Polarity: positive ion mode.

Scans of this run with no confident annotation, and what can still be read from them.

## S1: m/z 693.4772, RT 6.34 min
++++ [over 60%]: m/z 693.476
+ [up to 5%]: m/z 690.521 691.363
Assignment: Ion formula probably C34H70NaO12+. Another ion of the same compound would help confirm this.

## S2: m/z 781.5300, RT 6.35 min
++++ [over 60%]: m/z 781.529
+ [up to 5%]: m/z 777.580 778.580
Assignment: Ion formula probably C38H78NaO14+. Another ion of the same compound would help confirm this.

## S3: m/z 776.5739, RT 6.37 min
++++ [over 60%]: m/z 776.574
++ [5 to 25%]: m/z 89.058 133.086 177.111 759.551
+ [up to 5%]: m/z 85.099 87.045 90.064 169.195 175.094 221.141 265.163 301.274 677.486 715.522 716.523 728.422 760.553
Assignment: Likely formula C38H78O14 ([M+NH4]+, ion C38H82NO14+). This scan alone may not settle the call. Confidence 0.70.
Peaks: 776.574 precursor; 715.522 C36H75O13+; 677.486 C36H69O11+; 301.274 C18H37O3+; 221.141 C13H19NO2+•; 177.111 C8H17O4+; 169.195 C12H25+; 133.086 C6H13O3+; 87.045 C4H7O2+
Candidates for C38H78O14 [M+NH4]+, with the chance of each: CCCCCCCCCCCCOCCOCCOCCOCCOCCOCCOCCOCCOCCOCCOCCOCCOCCO (0.23); other (0.77)

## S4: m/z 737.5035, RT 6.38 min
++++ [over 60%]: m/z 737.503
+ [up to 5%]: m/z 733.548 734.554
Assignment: Ion formula probably C36H74NaO13+. This scan alone may not settle the call.

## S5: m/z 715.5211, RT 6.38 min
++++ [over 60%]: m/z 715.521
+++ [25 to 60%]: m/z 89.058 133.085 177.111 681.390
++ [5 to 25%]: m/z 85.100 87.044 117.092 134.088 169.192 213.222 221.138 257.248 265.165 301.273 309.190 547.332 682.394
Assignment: Ion formula probably C36H75O13+. Confidence 0.59.
Peaks: 715.521 precursor; 547.332 C24H51O13+; 309.190 C14H29O7+; 301.273 C18H37O3+; 265.165 C12H25O6+; 257.248 C16H33O2+; 221.138 C10H21O5+; 213.222 C14H29O+; 177.111 C8H17O4+; 133.085 C6H13O3+; 87.044 C4H7O2+
Candidates for C36H74O13 [M+H]+, with the chance of each: CCCCCCCCCCCCOCCOCCOCCOCCOCCOCCOCCOCCOCCOCCOCCOCCO (0.35); other (0.65)

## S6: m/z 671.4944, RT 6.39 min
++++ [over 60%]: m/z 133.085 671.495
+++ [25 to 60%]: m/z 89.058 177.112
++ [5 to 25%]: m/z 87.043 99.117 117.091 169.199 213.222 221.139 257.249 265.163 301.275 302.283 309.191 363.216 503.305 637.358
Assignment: Ion formula probably C34H71O12+. This scan alone may not settle the call.

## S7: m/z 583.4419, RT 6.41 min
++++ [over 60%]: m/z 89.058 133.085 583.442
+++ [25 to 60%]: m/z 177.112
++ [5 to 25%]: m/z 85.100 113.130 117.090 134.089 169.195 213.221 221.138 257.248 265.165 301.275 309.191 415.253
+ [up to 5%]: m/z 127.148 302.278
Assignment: [M+H]+ of C30H62O10; a weak lead is Polidocanol, CCCCCCCCCCCCOCCOCCOCCOCCOCCOCCOCCOCCOCCO or something close to it. Class: Organooxygen compounds. Confidence 0.58.
Peaks: 583.442 precursor; 415.253 C18H39O10+; 309.191 C14H29O7+; 265.165 C12H25O6+; 257.248 C16H33O2+; 221.138 C10H21O5+; 213.221 C14H29O+; 177.112 C8H17O4+; 169.195 C12H25+; 133.085 C6H13O3+; 127.148 C9H19+; 117.090 C6H13O2+
Candidates for C30H62O10 [M+H]+, with the chance of each: Polidocanol, CCCCCCCCCCCCOCCOCCOCCOCCOCCOCCOCCOCCOCCO (0.58); other (0.42)

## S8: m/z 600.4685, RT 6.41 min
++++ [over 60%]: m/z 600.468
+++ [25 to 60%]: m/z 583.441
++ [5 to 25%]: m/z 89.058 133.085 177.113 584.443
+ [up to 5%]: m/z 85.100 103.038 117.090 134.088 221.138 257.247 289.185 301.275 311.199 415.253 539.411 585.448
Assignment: [M+NH4]+ of C30H62O10; a weak lead is Polidocanol, CCCCCCCCCCCCOCCOCCOCCOCCOCCOCCOCCOCCOCCO or something close to it. This scan alone may not settle the call. Confidence 0.54.
Peaks: 600.468 precursor; 583.441 C30H63O10+; 415.253 C18H39O10+; 311.199 C21H27O2+; 301.275 C21H35N+•; 257.247 C16H33O2+; 221.138 C10H21O5+; 133.085 C6H13O3+
Candidates for C30H62O10 [M+NH4]+, with the chance of each: Polidocanol, CCCCCCCCCCCCOCCOCCOCCOCCOCCOCCOCCOCCOCCO (0.54); other (0.46)
